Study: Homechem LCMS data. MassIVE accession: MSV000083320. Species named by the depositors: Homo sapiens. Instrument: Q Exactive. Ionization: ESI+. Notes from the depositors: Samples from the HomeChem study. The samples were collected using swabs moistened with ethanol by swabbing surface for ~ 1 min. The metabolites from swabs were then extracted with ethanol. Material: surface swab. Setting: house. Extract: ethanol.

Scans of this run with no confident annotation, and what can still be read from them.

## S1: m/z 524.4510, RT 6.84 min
> 83.0855=39
> 85.1011=185 C6H13+
> 87.0440=33
> 89.0596=999
> 97.1010=55 C7H13+
> 133.0856=393
> 177.1118=99
> 283.1745=86 C12H27O7+
> 313.3094=46
> 507.4243=154 C28H59O7+ loss of NH3
Result: [M+NH4]+ of C28H58O7; a weak lead is CCCCCCCCCCCCCCCCOCCOCCOCCOCCOCCOCCO or something close to it. Likely class: Organooxygen compounds.
Ranked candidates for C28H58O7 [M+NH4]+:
- CCCCCCCCCCCCCCCCOCCOCCOCCOCCOCCOCCO 57%
- other 43%

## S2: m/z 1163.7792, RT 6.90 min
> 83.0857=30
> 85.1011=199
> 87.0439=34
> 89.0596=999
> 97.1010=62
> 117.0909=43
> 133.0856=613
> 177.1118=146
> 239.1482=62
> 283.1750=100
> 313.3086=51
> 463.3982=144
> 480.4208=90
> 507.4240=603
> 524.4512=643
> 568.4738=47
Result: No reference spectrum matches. Formula: undetermined. Low-mass fragments fit 97.1010 C7H13+, 89.0596 C4H9O2+, 85.1011 C6H13+.

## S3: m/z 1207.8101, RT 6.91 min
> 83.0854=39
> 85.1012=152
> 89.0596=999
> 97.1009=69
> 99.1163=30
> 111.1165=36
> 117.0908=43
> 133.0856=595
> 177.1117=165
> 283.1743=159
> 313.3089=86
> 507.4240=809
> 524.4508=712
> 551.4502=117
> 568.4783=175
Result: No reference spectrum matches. Formula: undetermined. Low-mass fragments fit 97.1009 C7H13+, 89.0596 C4H9O2+, 85.1012 C6H13+.
